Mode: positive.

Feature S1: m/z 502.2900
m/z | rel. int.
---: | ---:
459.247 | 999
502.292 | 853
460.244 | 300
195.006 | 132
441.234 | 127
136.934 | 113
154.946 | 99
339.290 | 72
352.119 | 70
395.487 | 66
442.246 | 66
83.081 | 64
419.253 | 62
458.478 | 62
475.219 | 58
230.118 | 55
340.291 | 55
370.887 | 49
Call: Probably LPE 18:1, C23H46NO7P, as [M+Na]+. RT = 292 s.
Peaks:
  230.118 C14H16NO2+
  339.290 C21H39O3+
  441.234 C21H39NaO6P+ loss of C2H7NO
  459.247 C21H41NaO7P+ loss of C2H5N
  460.244 C20H40NNaO7P+ loss of C3H6
  502.292 C23H46NNaO7P+ precursor

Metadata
Study organism: Homo sapiens
Acquired on: maXis
Preparation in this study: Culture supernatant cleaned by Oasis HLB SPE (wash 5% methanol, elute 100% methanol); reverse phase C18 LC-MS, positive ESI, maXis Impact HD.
Material: culture supernatant
Medium: tryptic soy broth
Method: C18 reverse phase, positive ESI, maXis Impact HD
Strain: Fusobacterium nucleatum CTI-06
Extract: SPE, 100% methanol elution
Setting: anaerobic
Data set: HMP cultures full set
Keywords: bacteria, cultures, gut
